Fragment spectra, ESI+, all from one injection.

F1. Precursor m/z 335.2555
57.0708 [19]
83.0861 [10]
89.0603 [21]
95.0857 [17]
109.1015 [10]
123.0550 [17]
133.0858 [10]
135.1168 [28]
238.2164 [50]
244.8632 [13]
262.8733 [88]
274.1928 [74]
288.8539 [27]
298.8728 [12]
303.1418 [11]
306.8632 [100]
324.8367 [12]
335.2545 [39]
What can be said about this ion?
Low-mass fragments fit 135.1168 C10H15+, 133.0858 C6H13O3+, 109.1015 C8H13+, 95.0857 C7H11+, 89.0603 C4H9O2+, 83.0861 C6H11+. Commonly read as 89.0603 (polyethylene glycol unit), though other structures fit. No formula scored well. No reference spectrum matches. It comes off at 26.4 min.

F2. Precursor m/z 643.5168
59.0499 [13] "C3H7O+"
71.0862 [3]
81.0707 [5] "C6H9+"
89.0601 [13]
95.0861 [5] "C7H11+"
101.0603 [5] "C5H9O2+"
104.1071 [4]
133.0862 [3]
262.2529 [58] "C18H32N+"
280.2634 [18] "C18H34NO+"
500.4824 [100] "C34H62NO+ (loss of C2H10NO4P)"
501.4860 [14]
518.4907 [19]
Annotation?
[M+H]+ of C36H71N2O5P; a weak lead is CCCCCCCCCC=CCCC=CC(O)C(COP(=O)(O)CCN)NC(=O)CCCCCCCCCCCCCCC or something close to it. Class: Sphingolipids. It comes off at 26.4 min.
Possible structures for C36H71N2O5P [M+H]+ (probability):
  CCCCCCCCCC=CCCC=CC(O)C(COP(=O)(O)CCN)NC(=O)CCCCCCCCCCCCCCC, p=37%
  none of these, p=63%

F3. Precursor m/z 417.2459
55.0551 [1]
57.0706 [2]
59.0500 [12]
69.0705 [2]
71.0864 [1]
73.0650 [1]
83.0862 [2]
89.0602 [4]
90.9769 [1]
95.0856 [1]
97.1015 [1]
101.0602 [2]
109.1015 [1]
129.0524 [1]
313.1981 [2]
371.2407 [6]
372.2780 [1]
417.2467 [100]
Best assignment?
Precursor loses CH2O2 to 371.2407. Low-mass fragments fit 109.1015 C8H13+, 101.0602 C5H9O2+, 97.1015 C7H13+, 95.0856 C7H11+, 89.0602 C4H9O2+, 83.0862 C6H11+, 73.0650 C4H9O+, 69.0705 C5H9+. Commonly read as 89.0602 (polyethylene glycol unit), though other structures fit. No formula scored well. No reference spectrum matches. It comes off at 26.5 min.

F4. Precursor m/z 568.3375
59.0499 [5] "C3H7O+"
86.0971 [22] "C5H12N+"
101.0767 [4]
104.1074 [100] "C5H14NO+"
105.1110 [5]
143.0493 [4]
146.9819 [27] "C2H5NaO4P+"
165.9009 [4]
174.8181 [5]
182.0857 [4]
287.2370 [6] "C20H31O+"
353.1642 [26]
412.2144 [5]
414.2146 [5]
507.1656 [8]
509.2637 [81] "C25H43NaO7P+ (loss of C3H9N)"
510.2675 [6]
What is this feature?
C28H52NNaO7P+; most likely C28H52NO7P as [M+Na]+. No structure assigned. Class: Glycerophospholipids. It comes off at 26.5 min.

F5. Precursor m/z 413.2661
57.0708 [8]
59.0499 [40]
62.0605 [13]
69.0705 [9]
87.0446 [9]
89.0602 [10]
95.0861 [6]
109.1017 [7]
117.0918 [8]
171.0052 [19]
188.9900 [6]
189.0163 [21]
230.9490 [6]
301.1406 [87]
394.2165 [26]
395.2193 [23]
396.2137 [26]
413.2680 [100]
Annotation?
The ion is C24H38NaO4+. It comes off at 26.5 min.

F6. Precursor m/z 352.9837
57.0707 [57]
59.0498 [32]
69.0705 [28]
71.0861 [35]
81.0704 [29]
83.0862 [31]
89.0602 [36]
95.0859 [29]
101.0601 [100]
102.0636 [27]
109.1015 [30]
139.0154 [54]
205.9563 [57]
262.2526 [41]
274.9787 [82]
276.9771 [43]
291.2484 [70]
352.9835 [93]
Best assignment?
Low-mass fragments fit 109.1015 C8H13+, 101.0601 C5H9O2+, 95.0859 C7H11+, 89.0602 C4H9O2+, 83.0862 C6H11+, 81.0704 C6H9+, 71.0861 C5H11+, 69.0705 C5H9+, 59.0498 C3H7O+. Commonly read as 89.0602 (polyethylene glycol unit), though other structures fit. No formula scored well. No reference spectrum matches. It comes off at 26.5 min.

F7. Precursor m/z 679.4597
56.0501 [1]
57.0630 [1]
59.0500 [2] "C3H7O+"
89.0603 [6] "C4H9O2+"
90.9772 [2]
97.9266 [1]
104.9612 [1]
133.0867 [3] "C6H13O3+"
255.2777 [1]
641.6552 [2]
679.4599 [100] "C33H68NaO12+ (precursor)"
Best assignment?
[M+Na]+ of C33H68O12, probably PPG (11), CC(O)COC(C)COC(C)COC(C)COC(C)COC(C)COC(C)COC(C)COC(C)COC(C)COC(C)CO. Another ion of the same compound would help confirm this. It comes off at 26.5 min.

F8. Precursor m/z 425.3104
57.0343 [11] "C3H5O+"
59.0499 [100] "C3H7O+"
89.0601 [6] "C4H9O2+"
101.0600 [13] "C5H9O2+"
115.0756 [4]
117.0912 [21] "C6H13O2+"
266.2472 [4]
365.1948 [6]
Best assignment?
[M+H]+ of C21H44O8, probably PPG (7), CC(O)COC(C)COC(C)COC(C)COC(C)COC(C)COC(C)CO. It comes off at 26.5 min.
Possible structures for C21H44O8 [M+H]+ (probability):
  PPG (7), CC(O)COC(C)COC(C)COC(C)COC(C)COC(C)COC(C)CO, p=72%
  none of these, p=28%

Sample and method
Source: Bathymodiolus gladius
Instrument: Q Exactive
Preparation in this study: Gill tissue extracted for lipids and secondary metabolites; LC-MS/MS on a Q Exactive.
Material: gill tissue
Project: Bathymodiolus comp
Repository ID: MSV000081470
